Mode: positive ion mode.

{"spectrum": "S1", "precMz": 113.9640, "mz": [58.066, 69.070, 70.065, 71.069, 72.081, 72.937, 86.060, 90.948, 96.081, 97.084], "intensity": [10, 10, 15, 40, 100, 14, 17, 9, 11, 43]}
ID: Unassigned. The spectrum may be mixed. Observed at 11.2 min. CE 30.

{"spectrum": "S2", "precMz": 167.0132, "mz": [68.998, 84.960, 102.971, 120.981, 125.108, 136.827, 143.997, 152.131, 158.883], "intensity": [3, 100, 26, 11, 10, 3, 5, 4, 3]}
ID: Likely inorganic or metal-containing ion. Observed at 11.2 min. CE 30.

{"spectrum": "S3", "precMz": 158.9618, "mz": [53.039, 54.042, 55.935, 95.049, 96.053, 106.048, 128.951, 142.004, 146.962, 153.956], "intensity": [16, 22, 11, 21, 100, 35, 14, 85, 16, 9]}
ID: No annotation. The spectrum may be mixed. Observed at 11.2 min. CE 30.

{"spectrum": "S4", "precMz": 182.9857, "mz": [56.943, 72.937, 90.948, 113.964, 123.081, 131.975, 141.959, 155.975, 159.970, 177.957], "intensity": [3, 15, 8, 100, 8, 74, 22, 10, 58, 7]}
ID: Likely inorganic or metal-containing ion. Observed at 11.2 min. CE 30.

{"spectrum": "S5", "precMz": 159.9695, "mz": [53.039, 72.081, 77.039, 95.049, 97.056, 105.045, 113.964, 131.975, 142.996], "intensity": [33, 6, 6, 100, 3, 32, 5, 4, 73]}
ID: No annotation. Observed at 11.3 min. CE 30.

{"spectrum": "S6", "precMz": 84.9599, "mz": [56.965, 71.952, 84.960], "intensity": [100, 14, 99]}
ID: Likely inorganic or metal-containing ion. A better scan would help confirm this. Observed at 11.3 min. CE 30.

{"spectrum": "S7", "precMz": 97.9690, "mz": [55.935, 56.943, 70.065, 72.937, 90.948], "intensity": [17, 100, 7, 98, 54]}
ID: Likely inorganic or metal-containing ion. Observed at 11.3 min. CE 30.

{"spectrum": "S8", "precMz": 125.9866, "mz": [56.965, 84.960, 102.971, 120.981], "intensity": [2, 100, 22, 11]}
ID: Reads as calcium adduct ion (CaC3H4NO2+). Observed at 11.3 min. CE 30.

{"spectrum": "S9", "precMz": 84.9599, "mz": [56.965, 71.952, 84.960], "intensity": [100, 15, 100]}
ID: Likely inorganic or metal-containing ion. A better scan would help confirm this. Observed at 11.2 min. CE 30.

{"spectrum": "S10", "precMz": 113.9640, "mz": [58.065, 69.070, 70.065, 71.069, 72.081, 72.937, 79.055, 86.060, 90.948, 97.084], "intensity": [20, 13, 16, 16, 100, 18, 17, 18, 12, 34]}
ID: No confident match or formula. The spectrum may be mixed. Observed at 11.3 min. CE 30.

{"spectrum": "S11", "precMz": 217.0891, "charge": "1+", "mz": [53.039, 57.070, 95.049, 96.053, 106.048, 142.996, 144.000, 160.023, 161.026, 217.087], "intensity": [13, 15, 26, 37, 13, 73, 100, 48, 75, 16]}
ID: Reads as magnesium adduct ion (MgC4H16N3O4Na+). Observed at 11.3 min. CE 30.

{"spectrum": "S12", "precMz": 95.0494, "charge": "1+", "mz": [53.039, 67.054, 77.038, 95.049], "intensity": [11, 7, 2, 100], "ann": ["C4H5+ (loss of C2H2O)", "C5H7+ (loss of CO)", "C6H5+ (loss of H2O)", "C6H7O+ precursor"]}
ID: Ion C6H7O+, likely [M+H]+ of C6H6O; structure open. Observed at 11.3 min. CE 30.
Candidates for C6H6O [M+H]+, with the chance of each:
Phenol, Oc1ccccc1 (0.43)
not listed (0.57)

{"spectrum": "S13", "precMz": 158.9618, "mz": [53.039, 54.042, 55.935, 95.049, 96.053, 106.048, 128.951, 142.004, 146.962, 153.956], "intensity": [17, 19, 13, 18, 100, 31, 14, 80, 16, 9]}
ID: Unassigned. The spectrum may be mixed. Observed at 11.3 min. CE 30.

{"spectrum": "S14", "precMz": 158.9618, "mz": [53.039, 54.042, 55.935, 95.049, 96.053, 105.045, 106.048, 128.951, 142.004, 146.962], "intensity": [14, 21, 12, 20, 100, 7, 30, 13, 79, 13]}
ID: Not annotated. The spectrum may be mixed. Observed at 11.2 min. CE 30.

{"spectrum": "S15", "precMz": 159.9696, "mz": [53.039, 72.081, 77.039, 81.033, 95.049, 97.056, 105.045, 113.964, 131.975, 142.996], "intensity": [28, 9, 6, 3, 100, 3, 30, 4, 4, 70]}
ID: Unassigned. Observed at 11.2 min. CE 30.

{"spectrum": "S16", "precMz": 122.0968, "charge": "1+", "mz": [79.054, 92.107, 94.066, 122.097], "intensity": [1, 1, 1, 100], "ann": ["C6H7+ (loss of C2H5N)", "", "C6H8N+ (loss of C2H4)", "C8H12N+ precursor"]}
ID: Ion C8H12N+, likely [M+H]+ of C8H11N; structure open. Observed at 11.3 min. CE 30.
Candidates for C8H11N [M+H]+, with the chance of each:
N-ethylaniline, CCNc1ccccc1 (0.28)
2-Ethylaniline, CCc1ccccc1N (0.06)
not listed (0.66)

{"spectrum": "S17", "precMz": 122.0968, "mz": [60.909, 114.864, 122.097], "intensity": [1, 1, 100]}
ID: The ion is C8H12N+. A better scan would help confirm this. Observed at 11.2 min. CE 30.

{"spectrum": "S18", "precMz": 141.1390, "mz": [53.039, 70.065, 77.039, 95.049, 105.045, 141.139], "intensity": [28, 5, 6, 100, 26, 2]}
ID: Ion C8H17N2+, likely [M+H]+ of C8H16N2; structure open. Much of the strong signal is not assigned to this ion. The spectrum may be mixed. Observed at 11.2 min. CE 30.

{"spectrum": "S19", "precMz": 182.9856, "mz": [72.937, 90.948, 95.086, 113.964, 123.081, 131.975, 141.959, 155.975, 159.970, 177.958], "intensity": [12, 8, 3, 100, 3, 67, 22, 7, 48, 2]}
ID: Likely inorganic or metal-containing ion. Observed at 11.3 min. CE 30.

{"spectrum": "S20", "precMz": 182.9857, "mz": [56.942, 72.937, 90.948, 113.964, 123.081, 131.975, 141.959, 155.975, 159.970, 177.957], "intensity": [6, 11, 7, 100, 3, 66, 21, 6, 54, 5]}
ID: Likely inorganic or metal-containing ion. Observed at 11.2 min. CE 30.

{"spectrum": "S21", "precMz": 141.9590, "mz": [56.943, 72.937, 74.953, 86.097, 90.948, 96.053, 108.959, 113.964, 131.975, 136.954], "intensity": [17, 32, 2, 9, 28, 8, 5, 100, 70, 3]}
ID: Likely inorganic or metal-containing ion. Observed at 11.2 min. CE 30.

{"spectrum": "S22", "precMz": 95.0494, "charge": "1+", "mz": [53.039, 67.055, 95.049], "intensity": [11, 8, 100], "ann": ["C4H5+ (loss of C2H2O)", "C5H7+ (loss of CO)", "C6H7O+ precursor"]}
ID: Ion C6H7O+, likely [M+H]+ of C6H6O; structure open. Observed at 11.2 min. CE 30.
Candidates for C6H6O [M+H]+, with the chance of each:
Phenol, Oc1ccccc1 (0.41)
bicyclo[2.2.0]hex-5-en-2-one, O=C1CC2C=CC12 (0.04)
not listed (0.55)

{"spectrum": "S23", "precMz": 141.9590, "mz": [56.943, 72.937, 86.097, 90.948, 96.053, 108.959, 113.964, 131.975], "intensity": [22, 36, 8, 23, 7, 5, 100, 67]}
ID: Likely inorganic or metal-containing ion. Observed at 11.3 min. CE 30.

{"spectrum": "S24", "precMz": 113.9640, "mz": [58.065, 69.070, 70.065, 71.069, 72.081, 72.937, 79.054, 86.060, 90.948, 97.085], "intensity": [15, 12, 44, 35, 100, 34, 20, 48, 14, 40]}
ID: Unknown. The spectrum may be mixed. Observed at 11.2 min. CE 30.

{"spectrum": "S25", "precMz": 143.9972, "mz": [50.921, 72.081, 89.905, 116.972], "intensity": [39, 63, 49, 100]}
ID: Likely inorganic or metal-containing ion. Observed at 11.3 min. CE 30.

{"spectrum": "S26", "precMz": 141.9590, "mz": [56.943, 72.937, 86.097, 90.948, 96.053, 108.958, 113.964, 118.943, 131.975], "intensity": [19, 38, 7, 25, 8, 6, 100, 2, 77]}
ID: Likely inorganic or metal-containing ion. Observed at 11.2 min. CE 30.

{"spectrum": "S27", "precMz": 122.0968, "mz": [79.054, 90.114, 94.065, 122.097], "intensity": [1, 1, 1, 100], "ann": ["C6H7+ (loss of C2H5N)", "", "C6H8N+ (loss of C2H4)", "C8H12N+ precursor"]}
ID: Ion C8H12N+, likely [M+H]+ of C8H11N; structure open. Observed at 11.2 min. CE 30.
Candidates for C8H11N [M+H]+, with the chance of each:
N-ethylaniline, CCNc1ccccc1 (0.28)
2-Ethylaniline, CCc1ccccc1N (0.07)
not listed (0.65)

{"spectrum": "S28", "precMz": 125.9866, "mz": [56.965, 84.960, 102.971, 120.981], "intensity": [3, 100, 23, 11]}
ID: Reads as calcium adduct ion (CaC3H4NO2+). Observed at 11.2 min. CE 30.

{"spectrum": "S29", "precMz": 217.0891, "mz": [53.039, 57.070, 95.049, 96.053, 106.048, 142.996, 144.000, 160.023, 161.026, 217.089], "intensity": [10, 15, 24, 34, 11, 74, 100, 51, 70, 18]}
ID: Reads as magnesium adduct ion (MgC4H16N3O4Na+). Observed at 11.2 min. CE 30.

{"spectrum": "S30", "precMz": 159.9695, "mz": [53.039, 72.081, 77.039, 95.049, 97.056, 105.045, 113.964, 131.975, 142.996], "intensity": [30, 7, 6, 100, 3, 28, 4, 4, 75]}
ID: Not annotated. Observed at 11.2 min. CE 30.

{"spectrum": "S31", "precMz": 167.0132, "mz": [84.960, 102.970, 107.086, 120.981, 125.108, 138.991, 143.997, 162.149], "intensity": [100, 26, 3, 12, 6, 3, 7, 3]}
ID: Likely inorganic or metal-containing ion. Observed at 11.2 min. CE 30.

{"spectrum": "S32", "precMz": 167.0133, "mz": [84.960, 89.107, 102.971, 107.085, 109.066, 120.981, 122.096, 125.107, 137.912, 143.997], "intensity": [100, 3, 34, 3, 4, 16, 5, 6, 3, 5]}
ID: Likely inorganic or metal-containing ion. Observed at 11.3 min. CE 30.

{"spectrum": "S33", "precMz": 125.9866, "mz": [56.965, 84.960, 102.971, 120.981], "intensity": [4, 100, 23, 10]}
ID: Reads as calcium adduct ion (CaC3H4NO2+). Observed at 11.2 min. CE 30.

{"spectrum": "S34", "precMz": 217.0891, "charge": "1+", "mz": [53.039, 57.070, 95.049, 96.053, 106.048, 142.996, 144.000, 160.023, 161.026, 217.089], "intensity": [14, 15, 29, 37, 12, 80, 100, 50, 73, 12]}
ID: Reads as magnesium adduct ion (MgC4H16N3O4Na+). Observed at 11.3 min. CE 30.

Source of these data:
Species: Homo sapiens
MS platform: Thermo Q Exactive Plus Orbitrap
Study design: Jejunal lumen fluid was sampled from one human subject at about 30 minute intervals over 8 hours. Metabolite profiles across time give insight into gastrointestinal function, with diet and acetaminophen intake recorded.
This injection: material: jejunum lumen supernatant; time: time point 2; method: HILIC, positive mode; factor: Time point 2
Dataset: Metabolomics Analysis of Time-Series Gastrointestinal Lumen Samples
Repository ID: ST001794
